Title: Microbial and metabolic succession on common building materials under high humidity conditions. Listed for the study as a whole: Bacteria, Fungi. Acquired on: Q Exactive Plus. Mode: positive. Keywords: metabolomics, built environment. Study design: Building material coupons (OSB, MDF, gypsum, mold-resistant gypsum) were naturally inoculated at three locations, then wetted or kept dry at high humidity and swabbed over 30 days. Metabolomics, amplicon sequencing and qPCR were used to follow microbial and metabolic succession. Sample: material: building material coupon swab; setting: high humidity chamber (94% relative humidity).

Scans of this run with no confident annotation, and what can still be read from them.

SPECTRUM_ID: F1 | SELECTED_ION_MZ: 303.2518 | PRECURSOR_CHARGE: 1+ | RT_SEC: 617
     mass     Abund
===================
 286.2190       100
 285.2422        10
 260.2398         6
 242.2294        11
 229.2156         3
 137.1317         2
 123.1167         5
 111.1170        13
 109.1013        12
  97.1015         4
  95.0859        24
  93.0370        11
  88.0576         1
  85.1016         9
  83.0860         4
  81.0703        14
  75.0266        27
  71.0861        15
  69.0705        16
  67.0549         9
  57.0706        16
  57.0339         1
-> Mass differences fit H2O to 285.2422. Composition C17H35O4+; not identified further. Much of the strong signal is not assigned to this ion.

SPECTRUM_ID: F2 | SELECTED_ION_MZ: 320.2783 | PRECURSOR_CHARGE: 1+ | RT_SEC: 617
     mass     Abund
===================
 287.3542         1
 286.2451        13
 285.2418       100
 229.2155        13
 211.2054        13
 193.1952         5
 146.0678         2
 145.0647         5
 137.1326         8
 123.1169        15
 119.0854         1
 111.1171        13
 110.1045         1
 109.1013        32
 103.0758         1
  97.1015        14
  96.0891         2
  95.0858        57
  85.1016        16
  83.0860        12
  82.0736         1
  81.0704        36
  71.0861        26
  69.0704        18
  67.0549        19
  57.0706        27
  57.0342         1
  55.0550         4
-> Mass differences fit H2O + NH3 to 285.2418, C3H9NO2 to 229.2155. C17H38NO4+; most likely C17H34O4 as [M+NH4]+. No structure assigned. Confidence 0.99.

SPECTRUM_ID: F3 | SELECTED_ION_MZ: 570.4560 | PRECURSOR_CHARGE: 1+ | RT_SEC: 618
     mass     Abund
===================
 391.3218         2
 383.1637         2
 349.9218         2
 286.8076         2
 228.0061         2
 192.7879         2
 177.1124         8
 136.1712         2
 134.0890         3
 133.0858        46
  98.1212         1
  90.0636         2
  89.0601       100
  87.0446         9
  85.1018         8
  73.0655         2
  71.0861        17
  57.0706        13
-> Tentatively CCCCCCCCCCCCCOCCOCCOCCOCCOCCOCCOCCOCCO or a related isomer (C29H60O9, [M+NH4]+). Confidence 0.54.
Structure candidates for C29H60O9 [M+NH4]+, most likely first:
CCCCCCCCCCCCCOCCOCCOCCOCCOCCOCCOCCOCCO, p=54%
CC(C)CCCCCCCCCCOCCOCCOCCOCCOCCOCCOCCOCCO, p=5%
CCCCCCCCCCCC(C)OCCOCCOCCOCCOCCOCCOCCOCCO, p=4%
something else, p=37%

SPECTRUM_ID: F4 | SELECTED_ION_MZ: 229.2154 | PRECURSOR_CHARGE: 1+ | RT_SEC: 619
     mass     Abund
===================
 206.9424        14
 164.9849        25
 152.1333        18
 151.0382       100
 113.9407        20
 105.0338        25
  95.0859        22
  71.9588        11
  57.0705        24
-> C14H29O2+; most likely C14H28O2 as [M+H]+. No structure assigned.

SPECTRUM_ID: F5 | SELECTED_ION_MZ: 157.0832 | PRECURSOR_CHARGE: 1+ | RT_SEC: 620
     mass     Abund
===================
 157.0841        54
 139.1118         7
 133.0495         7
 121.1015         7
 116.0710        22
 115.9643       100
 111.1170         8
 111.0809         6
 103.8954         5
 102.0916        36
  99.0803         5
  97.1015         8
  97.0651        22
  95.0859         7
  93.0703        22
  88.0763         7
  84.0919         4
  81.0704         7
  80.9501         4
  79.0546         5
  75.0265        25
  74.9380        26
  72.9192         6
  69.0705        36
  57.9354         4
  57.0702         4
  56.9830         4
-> Composition C6H14NaO3+; not identified further. This ion alone may not settle the call. Much of the strong signal is not assigned to this ion.

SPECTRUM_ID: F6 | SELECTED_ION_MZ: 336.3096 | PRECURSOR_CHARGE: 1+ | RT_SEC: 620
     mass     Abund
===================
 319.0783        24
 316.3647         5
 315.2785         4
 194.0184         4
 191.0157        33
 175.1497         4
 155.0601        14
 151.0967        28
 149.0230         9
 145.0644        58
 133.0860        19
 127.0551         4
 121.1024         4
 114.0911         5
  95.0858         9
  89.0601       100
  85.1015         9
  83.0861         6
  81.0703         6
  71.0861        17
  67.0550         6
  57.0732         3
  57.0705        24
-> Tentatively Triethylene Glycol Monododecyl Ether, CCCCCCCCCCCCOCCOCCOCCO or a related isomer (C18H38O4, [M+NH4]+). Confidence 0.66.
Structure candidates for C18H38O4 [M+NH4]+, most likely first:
Triethylene Glycol Monododecyl Ether, CCCCCCCCCCCCOCCOCCOCCO, p=66%
something else, p=34%

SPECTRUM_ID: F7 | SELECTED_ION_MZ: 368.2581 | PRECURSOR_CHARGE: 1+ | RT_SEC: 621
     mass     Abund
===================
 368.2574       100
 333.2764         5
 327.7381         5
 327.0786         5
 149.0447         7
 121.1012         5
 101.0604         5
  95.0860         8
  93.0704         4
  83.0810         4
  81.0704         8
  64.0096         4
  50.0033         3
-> Tentative composition C24H34NO2+. This scan alone may not settle the call. Confidence 0.76.

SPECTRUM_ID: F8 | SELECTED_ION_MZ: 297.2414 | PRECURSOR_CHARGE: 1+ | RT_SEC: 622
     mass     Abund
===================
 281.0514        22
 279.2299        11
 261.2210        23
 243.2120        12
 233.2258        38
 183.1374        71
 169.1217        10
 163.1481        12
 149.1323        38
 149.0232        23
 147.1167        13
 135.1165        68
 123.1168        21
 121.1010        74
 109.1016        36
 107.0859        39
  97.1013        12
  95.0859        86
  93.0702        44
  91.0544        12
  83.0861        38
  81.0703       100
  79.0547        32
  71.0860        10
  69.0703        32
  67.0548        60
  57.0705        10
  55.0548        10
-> Mass differences fit 2 H2O to 261.2210, CH2O2 + H2O to 233.2258. A weak lead: FA 18:1;O2, C18H34O4, [M+H-H2O]+. Confidence 0.53.
